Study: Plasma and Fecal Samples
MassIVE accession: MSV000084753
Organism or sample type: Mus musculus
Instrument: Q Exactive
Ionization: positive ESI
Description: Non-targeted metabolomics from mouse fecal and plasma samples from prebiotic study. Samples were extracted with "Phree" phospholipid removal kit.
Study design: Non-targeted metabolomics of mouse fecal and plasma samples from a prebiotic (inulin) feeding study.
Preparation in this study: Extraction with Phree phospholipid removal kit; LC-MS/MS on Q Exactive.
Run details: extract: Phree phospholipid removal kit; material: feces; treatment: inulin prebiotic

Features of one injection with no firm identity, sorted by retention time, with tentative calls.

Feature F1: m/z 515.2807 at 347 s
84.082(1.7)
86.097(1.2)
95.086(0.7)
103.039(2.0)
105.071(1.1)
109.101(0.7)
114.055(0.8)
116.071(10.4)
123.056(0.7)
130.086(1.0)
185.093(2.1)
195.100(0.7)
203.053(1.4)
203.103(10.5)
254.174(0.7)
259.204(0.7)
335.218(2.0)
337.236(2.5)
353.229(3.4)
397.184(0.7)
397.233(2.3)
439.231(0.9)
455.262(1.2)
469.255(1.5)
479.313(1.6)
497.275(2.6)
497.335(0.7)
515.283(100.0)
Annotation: Precursor loses C2H4O2 to 455.262, C6H10O5 to 353.229, C6H12O6 to 335.218. Fragments with one fitting formula: 130.086 C6H12NO2+, 123.056 C6H7N2O+, 116.071 C5H10NO2+, 114.055 C5H8NO2+, 109.101 C8H13+, 105.071 C8H9+, 103.039 C4H7O3+, 95.086 C7H11+, 86.097 C5H12N+, 84.082 C5H10N+.

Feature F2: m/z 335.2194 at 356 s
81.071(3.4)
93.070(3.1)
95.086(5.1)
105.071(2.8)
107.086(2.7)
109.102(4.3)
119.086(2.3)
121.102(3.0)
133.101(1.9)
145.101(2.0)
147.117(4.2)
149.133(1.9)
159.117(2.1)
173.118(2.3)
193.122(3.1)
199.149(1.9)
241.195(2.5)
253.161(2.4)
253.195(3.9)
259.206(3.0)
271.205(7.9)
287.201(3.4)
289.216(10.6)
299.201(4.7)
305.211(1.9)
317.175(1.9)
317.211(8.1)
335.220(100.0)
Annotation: Ion C18H32NaO4+, likely [M+Na]+ of C18H32O4; structure open. Another ion of the same compound would help confirm this.
Fragment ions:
- m/z 81.071 C6H9+
- m/z 93.070 C7H9+
- m/z 95.086 C7H11+
- m/z 105.071 C8H9+
- m/z 107.086 C8H11+
- m/z 109.102 C8H13+
- m/z 119.086 C9H11+
- m/z 121.102 C9H13+
- m/z 133.101 C10H13+
- m/z 145.101 C11H13+
- m/z 147.117 C11H15+
- m/z 149.133 C11H17+
- m/z 159.117 C12H15+
- m/z 173.118 C9H17O3+
- m/z 193.122 C12H17O2+
- m/z 199.149 C15H19+
- m/z 241.195 C18H25+ loss of H7NaO4
- m/z 259.206 C18H27O+ loss of H5NaO3
- m/z 289.216 C17H30NaO2+ loss of CH2O2
- m/z 305.211 C17H30NaO3+ loss of CH2O
- m/z 335.220 C18H32NaO4+ (precursor)

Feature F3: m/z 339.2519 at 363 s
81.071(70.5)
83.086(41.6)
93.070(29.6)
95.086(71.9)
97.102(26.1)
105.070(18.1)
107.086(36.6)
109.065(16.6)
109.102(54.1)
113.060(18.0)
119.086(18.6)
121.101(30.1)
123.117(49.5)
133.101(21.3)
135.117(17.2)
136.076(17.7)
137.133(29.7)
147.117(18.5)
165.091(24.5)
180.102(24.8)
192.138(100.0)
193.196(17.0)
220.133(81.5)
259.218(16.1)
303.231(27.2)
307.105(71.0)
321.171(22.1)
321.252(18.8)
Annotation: Ion C20H35O4+, likely [M+H]+ of C20H34O4; structure open. A better scan would help confirm this.
Fragment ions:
- m/z 81.071 C6H9+
- m/z 83.086 C6H11+
- m/z 93.070 C7H9+
- m/z 95.086 C7H11+
- m/z 97.102 C7H13+
- m/z 105.070 C8H9+
- m/z 107.086 C8H11+
- m/z 109.065 C7H9O+
- m/z 109.102 C8H13+
- m/z 113.060 C6H9O2+
- m/z 119.086 C9H11+
- m/z 121.101 C9H13+
- m/z 123.117 C9H15+
- m/z 133.101 C10H13+
- m/z 135.117 C10H15+
- m/z 137.133 C10H17+
- m/z 147.117 C11H15+
- m/z 165.091 C10H13O2+
- m/z 193.196 C14H25+

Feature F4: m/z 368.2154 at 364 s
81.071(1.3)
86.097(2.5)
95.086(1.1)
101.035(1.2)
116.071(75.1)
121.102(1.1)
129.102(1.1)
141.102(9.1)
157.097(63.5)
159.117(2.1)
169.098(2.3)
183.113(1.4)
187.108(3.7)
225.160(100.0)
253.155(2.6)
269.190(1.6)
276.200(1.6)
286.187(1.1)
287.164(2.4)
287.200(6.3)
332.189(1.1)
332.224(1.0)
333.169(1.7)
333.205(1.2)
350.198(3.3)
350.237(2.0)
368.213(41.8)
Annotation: Fragments with one fitting formula: 157.097 C7H13N2O2+, 141.102 C7H13N2O+, 116.071 C5H10NO2+.

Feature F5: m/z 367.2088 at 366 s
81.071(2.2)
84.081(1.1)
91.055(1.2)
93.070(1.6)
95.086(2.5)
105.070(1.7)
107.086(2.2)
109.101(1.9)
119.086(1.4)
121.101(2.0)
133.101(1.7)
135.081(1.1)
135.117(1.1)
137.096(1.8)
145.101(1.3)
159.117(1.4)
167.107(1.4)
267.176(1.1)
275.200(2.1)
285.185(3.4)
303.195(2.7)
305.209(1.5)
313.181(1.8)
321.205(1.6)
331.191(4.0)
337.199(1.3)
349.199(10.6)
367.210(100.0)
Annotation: Precursor loses H2O to 349.199, CH2O to 337.199. Fragments with one fitting formula: 159.117 C12H15+, 145.101 C11H13+, 137.096 C9H13O+, 135.117 C10H15+, 135.081 C9H11O+, 133.101 C10H13+, 121.101 C9H13+, 119.086 C9H11+, 109.101 C8H13+, 107.086 C8H11+, 105.070 C8H9+, 95.086 C7H11+, 93.070 C7H9+, 91.055 C7H7+, 84.081 C5H10N+, 81.071 C6H9+.

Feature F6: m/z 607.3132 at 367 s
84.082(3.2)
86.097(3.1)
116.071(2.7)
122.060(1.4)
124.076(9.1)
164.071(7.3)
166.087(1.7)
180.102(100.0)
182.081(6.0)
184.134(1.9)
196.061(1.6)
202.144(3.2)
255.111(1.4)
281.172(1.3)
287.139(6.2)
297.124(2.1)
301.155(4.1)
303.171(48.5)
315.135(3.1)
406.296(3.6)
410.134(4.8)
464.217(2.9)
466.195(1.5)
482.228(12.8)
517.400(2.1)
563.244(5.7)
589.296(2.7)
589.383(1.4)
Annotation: Tentative composition C33H43N4O7+.
Fragment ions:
- m/z 124.076 C7H10NO+
- m/z 164.071 C9H10NO2+
- m/z 180.102 C10H14NO2+
- m/z 182.081 C9H12NO3+
- m/z 287.139 C16H19N2O3+
- m/z 301.155 C17H21N2O3+
- m/z 303.171 C17H23N2O3+
- m/z 410.134 C21H20N3O6+
- m/z 482.228 C26H32N3O6+

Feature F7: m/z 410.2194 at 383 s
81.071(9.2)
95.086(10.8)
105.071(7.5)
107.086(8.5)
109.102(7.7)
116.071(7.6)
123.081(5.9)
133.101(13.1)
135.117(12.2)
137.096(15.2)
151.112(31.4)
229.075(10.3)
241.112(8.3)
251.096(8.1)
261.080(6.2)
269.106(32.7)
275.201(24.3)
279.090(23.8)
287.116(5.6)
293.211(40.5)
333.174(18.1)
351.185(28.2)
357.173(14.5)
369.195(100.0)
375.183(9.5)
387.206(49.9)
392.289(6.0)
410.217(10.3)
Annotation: Fragments with one fitting formula: 151.112 C10H15O+, 137.096 C9H13O+, 135.117 C10H15+, 133.101 C10H13+, 123.081 C8H11O+, 116.071 C5H10NO2+, 109.102 C8H13+, 107.086 C8H11+, 105.071 C8H9+, 95.086 C7H11+, 81.071 C6H9+.

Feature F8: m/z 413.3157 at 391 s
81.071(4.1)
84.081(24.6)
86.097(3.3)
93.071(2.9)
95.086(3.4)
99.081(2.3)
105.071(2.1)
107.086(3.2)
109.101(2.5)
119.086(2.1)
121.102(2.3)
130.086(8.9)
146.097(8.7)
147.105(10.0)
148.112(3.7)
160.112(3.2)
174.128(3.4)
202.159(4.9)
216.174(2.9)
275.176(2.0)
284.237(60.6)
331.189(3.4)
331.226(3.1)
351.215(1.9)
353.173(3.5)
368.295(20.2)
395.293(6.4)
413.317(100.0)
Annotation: Precursor loses CH3NO to 368.295. Fragments with one fitting formula: 174.128 C12H16N+, 160.112 C11H14N+, 148.112 C10H14N+, 146.097 C10H12N+, 130.086 C6H12NO2+, 107.086 C8H11+, 95.086 C7H11+, 86.097 C5H12N+, 84.081 C5H10N+, 81.071 C6H9+. Ranked ion formulas (unconfirmed): C26H41N2O2+ (85% of fragment height).

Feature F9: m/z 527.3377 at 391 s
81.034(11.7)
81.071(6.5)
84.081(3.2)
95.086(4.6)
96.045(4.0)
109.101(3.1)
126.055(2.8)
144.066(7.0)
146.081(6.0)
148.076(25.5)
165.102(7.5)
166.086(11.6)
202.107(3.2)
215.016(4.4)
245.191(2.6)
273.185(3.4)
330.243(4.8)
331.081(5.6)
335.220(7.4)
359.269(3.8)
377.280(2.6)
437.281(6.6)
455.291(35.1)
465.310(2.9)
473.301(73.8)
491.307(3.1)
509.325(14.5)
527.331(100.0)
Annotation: Fragments with one fitting formula: 165.102 C9H13N2O+, 146.081 C6H12NO3+, 144.066 C6H10NO3+, 96.045 C5H6NO+, 95.086 C7H11+, 81.071 C6H9+, 81.034 C5H5O+.

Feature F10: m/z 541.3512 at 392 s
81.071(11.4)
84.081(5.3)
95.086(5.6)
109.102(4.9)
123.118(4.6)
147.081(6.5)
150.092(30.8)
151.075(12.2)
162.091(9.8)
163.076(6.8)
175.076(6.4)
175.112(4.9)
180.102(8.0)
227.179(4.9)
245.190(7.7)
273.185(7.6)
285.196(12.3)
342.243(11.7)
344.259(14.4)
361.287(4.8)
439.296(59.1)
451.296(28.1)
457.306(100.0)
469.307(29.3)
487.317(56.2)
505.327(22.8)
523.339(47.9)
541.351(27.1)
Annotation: Tentative composition C28H49N2O8+. Another ion of the same compound would help confirm this.
Fragment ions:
- m/z 81.071 C6H9+
- m/z 84.081 C5H10N+
- m/z 95.086 C7H11+
- m/z 109.102 C8H13+
- m/z 123.118 C9H15+
- m/z 147.081 C10H11O+
- m/z 150.092 C9H12NO+
- m/z 151.075 C9H11O2+
- m/z 162.091 C10H12NO+
- m/z 163.076 C10H11O2+
- m/z 175.076 C11H11O2+
- m/z 175.112 C12H15O+
- m/z 180.102 C10H14NO2+
- m/z 227.179 C17H23+
- m/z 245.190 C17H25O+
- m/z 273.185 C18H25O2+
- m/z 285.196 C18H25N2O+
- m/z 344.259 C22H34NO2+
- m/z 361.287 C22H37N2O2+
- m/z 439.296 C27H39N2O3+
- m/z 451.296 C28H39N2O3+ loss of H10O5
- m/z 457.306 C27H41N2O4+ loss of CH8O4
- m/z 469.307 C28H41N2O4+ loss of H8O4
- m/z 487.317 C28H43N2O5+ loss of 3 H2O
- m/z 505.327 C28H45N2O6+ loss of 2 H2O
- m/z 523.339 C28H47N2O7+ loss of H2O
- m/z 541.351 C28H49N2O8+ (precursor)

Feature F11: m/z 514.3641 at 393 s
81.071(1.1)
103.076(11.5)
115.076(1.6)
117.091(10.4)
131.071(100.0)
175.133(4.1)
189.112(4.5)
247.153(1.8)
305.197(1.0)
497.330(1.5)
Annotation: Fragments with one fitting formula: 131.071 C6H11O3+, 117.091 C6H13O2+, 103.076 C5H11O2+.

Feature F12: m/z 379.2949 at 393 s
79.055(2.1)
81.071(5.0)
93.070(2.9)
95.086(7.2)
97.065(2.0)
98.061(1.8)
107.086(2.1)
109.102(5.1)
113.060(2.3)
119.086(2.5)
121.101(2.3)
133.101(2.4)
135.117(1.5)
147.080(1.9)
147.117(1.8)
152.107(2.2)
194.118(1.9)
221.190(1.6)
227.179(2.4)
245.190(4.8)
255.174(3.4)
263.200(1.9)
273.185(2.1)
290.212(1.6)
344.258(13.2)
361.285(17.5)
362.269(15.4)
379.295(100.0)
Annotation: Composition C22H39N2O3+; not identified further. A better scan would help confirm this.
Fragment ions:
- m/z 79.055 C6H7+
- m/z 81.071 C6H9+
- m/z 93.070 C7H9+
- m/z 95.086 C7H11+
- m/z 97.065 C6H9O+
- m/z 98.061 C5H8NO+
- m/z 107.086 C8H11+
- m/z 109.102 C8H13+
- m/z 113.060 C6H9O2+
- m/z 119.086 C9H11+
- m/z 121.101 C9H13+
- m/z 133.101 C10H13+
- m/z 135.117 C10H15+
- m/z 147.080 C10H11O+
- m/z 147.117 C11H15+
- m/z 152.107 C9H14NO+
- m/z 194.118 C11H16NO2+
- m/z 221.190 C15H25O+
- m/z 245.190 C17H25O+
- m/z 263.200 C17H27O2+
- m/z 290.212 C18H28NO2+ loss of C4H11NO
- m/z 344.258 C22H34NO2+ loss of H2O + NH3
- m/z 361.285 C22H37N2O2+ loss of H2O
- m/z 362.269 C22H36NO3+ loss of NH3
- m/z 379.295 C22H39N2O3+ (precursor)

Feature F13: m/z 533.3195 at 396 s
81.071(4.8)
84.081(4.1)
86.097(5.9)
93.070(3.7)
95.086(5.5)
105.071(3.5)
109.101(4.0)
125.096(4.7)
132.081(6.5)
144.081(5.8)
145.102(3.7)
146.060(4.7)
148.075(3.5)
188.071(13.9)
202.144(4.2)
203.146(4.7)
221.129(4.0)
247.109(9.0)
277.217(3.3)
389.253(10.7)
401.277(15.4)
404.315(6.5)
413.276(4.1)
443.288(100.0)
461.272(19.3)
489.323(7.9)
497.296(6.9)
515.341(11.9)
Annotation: Ion C27H46N2NaO7+, likely [M+Na]+ of C27H46N2O7; structure open. Another ion of the same compound would help confirm this.
Fragment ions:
- m/z 81.071 C6H9+
- m/z 84.081 C5H10N+
- m/z 86.097 C5H12N+
- m/z 95.086 C7H11+
- m/z 109.101 C8H13+
- m/z 125.096 C8H13O+
- m/z 132.081 C9H10N+
- m/z 144.081 C10H10N+
- m/z 146.060 C9H8NO+
- m/z 188.071 C11H10NO2+
- m/z 202.144 C10H20NO3+
- m/z 221.129 C12H17N2O2+
- m/z 247.109 C13H15N2O3+
- m/z 401.277 C22H38N2NaO3+
- m/z 443.288 C24H40N2NaO4+ loss of C3H6O3

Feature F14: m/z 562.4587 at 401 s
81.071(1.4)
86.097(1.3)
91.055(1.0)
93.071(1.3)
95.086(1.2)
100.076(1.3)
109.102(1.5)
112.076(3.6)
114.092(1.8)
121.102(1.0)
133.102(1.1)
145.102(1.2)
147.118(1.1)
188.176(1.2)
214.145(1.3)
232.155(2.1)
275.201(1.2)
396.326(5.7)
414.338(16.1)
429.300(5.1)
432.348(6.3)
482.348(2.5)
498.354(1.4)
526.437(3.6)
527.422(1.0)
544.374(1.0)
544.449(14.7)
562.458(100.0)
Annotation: Ion C33H60N3O4+, likely [M+H]+ of C33H59N3O4; structure open. Likely class: Steroids and steroid derivatives. A better scan would help confirm this.
Fragment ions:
- m/z 81.071 C6H9+
- m/z 86.097 C5H12N+
- m/z 91.055 C7H7+
- m/z 93.071 C7H9+
- m/z 95.086 C7H11+
- m/z 100.076 C5H10NO+
- m/z 109.102 C8H13+
- m/z 112.076 C6H10NO+
- m/z 114.092 C6H12NO+
- m/z 121.102 C9H13+
- m/z 133.102 C10H13+
- m/z 145.102 C11H13+
- m/z 147.118 C11H15+
- m/z 188.176 C9H22N3O+
- m/z 214.145 C11H20NO3+
- m/z 232.155 C11H22NO4+
- m/z 275.201 C18H27O2+
- m/z 414.338 C27H44NO2+
- m/z 432.348 C27H46NO3+
- m/z 526.437 C33H56N3O2+ loss of 2 H2O
- m/z 527.422 C33H55N2O3+ loss of H2O + NH3
- m/z 544.449 C33H58N3O3+ loss of H2O
- m/z 562.458 C33H60N3O4+ (precursor)
Ranked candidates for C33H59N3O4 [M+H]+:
- 30% CC(=O)NCCCCNCCCNC(=O)CCC(C)C1CCC2C3CCC4CC(O)CCC4(C)C3CC(O)C12C
- 10% CC(=O)NCCCCNCCCNC(=O)CCC(C)C1CCC2C3CC(O)C4CC(O)CCC4(C)C3CCC12C
- 10% N-acetyl-spermidine-CDCA, CC(=O)NCCCCNCCCNC(=O)CCC(C)C1CCC2C3C(O)CC4CC(O)CCC4(C)C3CCC12C
- 50% none of these

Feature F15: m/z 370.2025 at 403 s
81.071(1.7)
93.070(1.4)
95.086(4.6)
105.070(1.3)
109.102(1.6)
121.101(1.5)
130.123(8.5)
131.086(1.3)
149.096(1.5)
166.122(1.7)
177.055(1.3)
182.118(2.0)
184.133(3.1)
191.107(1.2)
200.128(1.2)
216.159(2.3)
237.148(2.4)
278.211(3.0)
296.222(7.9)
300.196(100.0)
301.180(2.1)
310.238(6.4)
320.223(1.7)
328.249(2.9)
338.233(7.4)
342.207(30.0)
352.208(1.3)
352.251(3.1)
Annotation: Fragments with one fitting formula: 130.123 C7H16NO+. Ranked ion formulas (unconfirmed): C22H28NO4+ (71% of fragment height).
